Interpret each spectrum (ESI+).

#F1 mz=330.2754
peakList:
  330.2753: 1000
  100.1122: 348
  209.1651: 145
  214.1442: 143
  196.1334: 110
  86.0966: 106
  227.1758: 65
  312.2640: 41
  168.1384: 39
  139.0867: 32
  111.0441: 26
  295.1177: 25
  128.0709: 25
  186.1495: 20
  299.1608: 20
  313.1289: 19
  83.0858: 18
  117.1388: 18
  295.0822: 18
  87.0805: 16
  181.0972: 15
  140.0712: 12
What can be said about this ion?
C17H36N3O3+; most likely C17H35N3O3 as [M+H]+. No structure assigned. Retention 2.8 min.
Peak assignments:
- 83.0858: C6H11+
- 86.0966: C5H12N+
- 87.0805: C5H11O+
- 100.1122: C6H14N+
- 111.0441: C6H7O2+
- 117.1388: C6H17N2+
- 128.0709: C6H10NO2+
- 139.0867: C7H11N2O+
- 168.1384: C10H18NO+
- 181.0972: C9H13N2O2+
- 186.1495: C10H20NO2+
- 214.1442: C11H20NO3+
- 227.1758: C12H23N2O2+
- 312.2640: C17H34N3O2+ (H2O lost)
- 330.2753: precursor

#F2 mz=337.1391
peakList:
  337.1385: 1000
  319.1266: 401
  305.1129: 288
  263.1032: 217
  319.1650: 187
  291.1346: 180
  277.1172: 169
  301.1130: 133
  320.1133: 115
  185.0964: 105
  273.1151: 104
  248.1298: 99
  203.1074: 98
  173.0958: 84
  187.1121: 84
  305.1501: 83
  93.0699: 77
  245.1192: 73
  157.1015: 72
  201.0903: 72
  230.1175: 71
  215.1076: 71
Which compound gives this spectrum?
Best ion formula, uncertain: C16H21N2O6+. Retention 3.5 min.
Peak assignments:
- 93.0699: C7H9+
- 157.1015: C12H13+
- 173.0958: C12H13O+
- 185.0964: C13H13O+
- 187.1121: C13H15O+
- 201.0903: C13H13O2+
- 203.1074: C13H15O2+
- 215.1076: C14H15O2+
- 230.1175: C14H16NO2+
- 263.1032: C13H15N2O4+ (C3H6O2 lost)
- 291.1346: C15H19N2O4+ (CH2O2 lost)
- 305.1129: C15H17N2O5+ (CH4O lost)
- 320.1133: C16H18NO6+ (NH3 lost)
- 337.1385: precursor

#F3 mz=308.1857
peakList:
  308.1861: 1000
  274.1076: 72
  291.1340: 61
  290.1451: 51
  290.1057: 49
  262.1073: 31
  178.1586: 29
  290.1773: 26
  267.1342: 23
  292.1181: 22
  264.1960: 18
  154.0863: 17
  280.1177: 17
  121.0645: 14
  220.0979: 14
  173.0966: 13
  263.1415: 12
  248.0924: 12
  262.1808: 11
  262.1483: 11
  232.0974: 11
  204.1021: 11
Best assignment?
Best ion formula, uncertain: C17H26NO4+. Retention 3.4 min.

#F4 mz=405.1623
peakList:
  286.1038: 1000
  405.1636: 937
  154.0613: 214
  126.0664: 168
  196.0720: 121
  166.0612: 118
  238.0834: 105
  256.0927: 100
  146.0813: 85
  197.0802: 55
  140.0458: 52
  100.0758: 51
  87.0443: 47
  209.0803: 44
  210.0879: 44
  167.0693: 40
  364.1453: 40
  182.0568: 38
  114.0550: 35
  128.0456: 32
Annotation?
Fragments with one fitting formula: 154.0613 C6H8N3O2+, 146.0813 C6H12NO3+, 140.0458 C5H6N3O2+, 126.0664 C5H8N3O+, 100.0758 C5H10NO+. No formula scored well. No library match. Retention 3.1 min.

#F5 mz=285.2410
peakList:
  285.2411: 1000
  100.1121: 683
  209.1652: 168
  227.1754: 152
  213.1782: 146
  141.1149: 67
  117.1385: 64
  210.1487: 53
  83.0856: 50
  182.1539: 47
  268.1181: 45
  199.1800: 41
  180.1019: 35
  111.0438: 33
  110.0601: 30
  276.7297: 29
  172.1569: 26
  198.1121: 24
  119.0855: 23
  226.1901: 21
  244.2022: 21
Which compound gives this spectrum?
Fragments with one fitting formula: 83.0856 C6H11+. No formula scored well. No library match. Retention 3.5 min.

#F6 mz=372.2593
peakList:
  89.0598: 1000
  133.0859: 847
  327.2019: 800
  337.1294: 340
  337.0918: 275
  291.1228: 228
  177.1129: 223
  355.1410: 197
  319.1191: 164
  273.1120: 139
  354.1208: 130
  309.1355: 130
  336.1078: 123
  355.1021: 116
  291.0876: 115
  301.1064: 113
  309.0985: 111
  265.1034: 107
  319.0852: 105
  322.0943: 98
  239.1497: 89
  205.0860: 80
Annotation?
C16H38NO8+; most likely C16H34O8 as [M+NH4]+. No structure assigned. A better scan would help confirm this. Retention 3.3 min.
Peak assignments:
- 89.0598: C4H9O2+
- 133.0859: C6H13O3+
- 177.1129: C8H17O4+
- 239.1497: C10H23O6+
- 327.2019: C14H31O8+ (C2H7N lost)

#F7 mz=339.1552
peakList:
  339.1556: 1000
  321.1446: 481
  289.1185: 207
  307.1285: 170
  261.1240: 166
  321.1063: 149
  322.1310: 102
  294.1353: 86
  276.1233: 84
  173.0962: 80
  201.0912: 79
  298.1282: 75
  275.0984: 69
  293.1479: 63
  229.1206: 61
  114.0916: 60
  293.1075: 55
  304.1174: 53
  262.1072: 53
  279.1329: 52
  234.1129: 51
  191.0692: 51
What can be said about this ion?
[M+H]+ of C16H22N2O6; best candidate, uncertain: Pyriferine b, C=C1CCC(OC)C(=O)C1=C(O)C1(C)NC(=O)CCC(N)C(=O)O1. Retention 3.1 min.
Candidates, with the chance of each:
- 0.63 Pyriferine b, C=C1CCC(OC)C(=O)C1=C(O)C1(C)NC(=O)CCC(N)C(=O)O1 as [M+H]+
- 0.08 Pyriferine A, COC1CCC(C)(O)C(=C(O)C2(C)NC(=O)CCC(N)C(=O)O2)C1=O as [M+H-H2O]+
- 0.04 4,7-dicyano-5-methoxycarbonyl-4,7-dimethyldecanedioic acid, COC(=O)C(CC(C)(C#N)CCC(=O)O)C(C)(C#N)CCC(=O)O as [M+H]+
- 0.25 other
Peak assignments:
- 114.0916: C6H12NO+
- 173.0962: C12H13O+
- 201.0912: C13H13O2+
- 234.1129: C13H16NO3+
- 261.1240: C14H17N2O3+ (C2H6O3 lost)
- 262.1072: C14H16NO4+ (C2H7NO2 lost)
- 276.1233: C15H18NO4+ (CH5NO2 lost)
- 289.1185: C15H17N2O4+ (CH6O2 lost)
- 298.1282: C14H20NO6+ (C2H3N lost)
- 304.1174: C16H18NO5+ (H2O + NH3 lost)
- 307.1285: C15H19N2O5+ (CH4O lost)
- 321.1446: C16H21N2O5+ (H2O lost)
- 339.1556: precursor

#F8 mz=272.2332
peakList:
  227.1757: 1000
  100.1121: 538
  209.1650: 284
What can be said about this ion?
Mass differences fit C2H7N to 227.1757. Formula candidates: C14H30N3O2+ 0.84. If right, neutral C14H29N3O2, [M+H]+. Under C14H30N3O2+: fragments: 227.1757 C12H23N2O2+, 209.1650 C12H21N2O+, 100.1121 C6H14N+. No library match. Retention 2.9 min.

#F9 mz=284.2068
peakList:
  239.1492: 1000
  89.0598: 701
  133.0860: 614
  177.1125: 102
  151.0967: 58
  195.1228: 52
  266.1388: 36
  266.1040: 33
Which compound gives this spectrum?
[M+NH4]+ of C12H26O6; best candidate, uncertain: 3,6,9,12,15-Pentaoxaheptadecan-1-ol, CCOCCOCCOCCOCCOCCO. Likely class: Organooxygen compounds. Retention 2.5 min.
Candidates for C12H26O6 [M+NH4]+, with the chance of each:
- 0.54 3,6,9,12,15-Pentaoxaheptadecan-1-ol, CCOCCOCCOCCOCCOCCO
- 0.46 other
Peak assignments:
- 89.0598: C4H9O2+
- 133.0860: C6H13O3+
- 151.0967: C6H15O4+
- 195.1228: C8H19O5+ (C4H11NO lost)
- 239.1492: C10H23O6+ (C2H7N lost)

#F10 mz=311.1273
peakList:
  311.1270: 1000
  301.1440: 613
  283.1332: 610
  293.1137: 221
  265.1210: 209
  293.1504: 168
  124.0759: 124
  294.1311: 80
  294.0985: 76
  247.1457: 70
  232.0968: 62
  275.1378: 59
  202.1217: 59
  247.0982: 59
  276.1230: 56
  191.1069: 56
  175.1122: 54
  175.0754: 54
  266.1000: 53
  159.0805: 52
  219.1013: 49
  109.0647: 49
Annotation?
Best ion formula, uncertain: C19H19O4+. May be an in-source fragment. Retention 3.0 min.

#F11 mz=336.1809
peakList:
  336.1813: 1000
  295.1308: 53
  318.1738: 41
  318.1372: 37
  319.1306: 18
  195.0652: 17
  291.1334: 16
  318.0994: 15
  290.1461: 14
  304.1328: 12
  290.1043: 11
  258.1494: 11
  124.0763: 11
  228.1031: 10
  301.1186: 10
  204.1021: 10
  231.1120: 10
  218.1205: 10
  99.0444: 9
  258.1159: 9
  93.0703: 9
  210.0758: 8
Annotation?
Best ion formula, uncertain: C18H26NO5+. A better scan would help confirm this. Retention 3.1 min.

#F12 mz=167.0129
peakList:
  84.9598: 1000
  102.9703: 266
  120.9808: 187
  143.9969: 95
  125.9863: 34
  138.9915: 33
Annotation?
Likely inorganic or metal-containing ion. Retention 3.2 min.

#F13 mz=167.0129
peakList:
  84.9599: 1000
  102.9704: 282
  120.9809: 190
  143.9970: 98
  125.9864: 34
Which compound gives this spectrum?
Likely inorganic or metal-containing ion. Retention 2.7 min.

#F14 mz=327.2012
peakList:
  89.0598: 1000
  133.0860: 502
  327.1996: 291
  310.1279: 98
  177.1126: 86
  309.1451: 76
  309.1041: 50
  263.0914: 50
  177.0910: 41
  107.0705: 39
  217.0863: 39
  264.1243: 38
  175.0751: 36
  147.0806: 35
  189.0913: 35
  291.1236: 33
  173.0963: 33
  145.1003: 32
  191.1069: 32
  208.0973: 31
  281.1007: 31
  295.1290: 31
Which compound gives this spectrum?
Tentatively heptaethylene glycol, OCCOCCOCCOCCOCCOCCOCCO or a related isomer (C14H30O8, [M+H]+). Retention 3.3 min.
Candidates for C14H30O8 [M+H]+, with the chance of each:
- 0.14 heptaethylene glycol, OCCOCCOCCOCCOCCOCCOCCO
- 0.86 other
Peak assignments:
- 89.0598: C4H9O2+
- 133.0860: C6H13O3+
- 177.0910: C11H13O2+
- 177.1126: C8H17O4+
- 327.1996: precursor

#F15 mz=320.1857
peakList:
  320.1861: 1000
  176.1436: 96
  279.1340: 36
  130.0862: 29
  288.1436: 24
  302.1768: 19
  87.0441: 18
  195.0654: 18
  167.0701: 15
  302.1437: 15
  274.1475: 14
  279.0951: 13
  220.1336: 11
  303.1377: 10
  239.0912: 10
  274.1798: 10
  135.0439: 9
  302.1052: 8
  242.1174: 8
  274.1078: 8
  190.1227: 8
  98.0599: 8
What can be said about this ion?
C18H26NO4+; most likely C18H25NO4 as [M+H]+. No structure assigned. Retention 3.4 min.
Candidates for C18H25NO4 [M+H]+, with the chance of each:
- 0.18 CC1=CC(C2CCC3N2CCCCC32CC(C)C(=O)O2)OC1=O
- 0.05 CC1=CC2(CCCCN3C(C4CC(C)C(=O)O4)CCC32)OC1=O
- 0.77 other
Peak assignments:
- 87.0441: C4H7O2+
- 98.0599: C5H8NO+
- 130.0862: C6H12NO2+
- 135.0439: C8H7O2+
- 167.0701: C9H11O3+
- 176.1436: C12H18N+
- 190.1227: C12H16NO+
- 195.0654: C10H11O4+
- 220.1336: C13H18NO2+
- 242.1174: C15H16NO2+ (C3H10O2 lost)
- 274.1798: C17H24NO2+ (CH2O2 lost)
- 320.1861: precursor

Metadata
Source given for the study: environmental samples
Acquired on: Q Exactive
Study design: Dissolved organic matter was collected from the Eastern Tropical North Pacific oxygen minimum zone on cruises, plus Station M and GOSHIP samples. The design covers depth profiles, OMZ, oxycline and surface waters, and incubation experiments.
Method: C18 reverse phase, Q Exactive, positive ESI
Extract: solid phase extraction (PPL), methanol
Material: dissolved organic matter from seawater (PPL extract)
Dataset: Lab ETNP 2017 and 2018
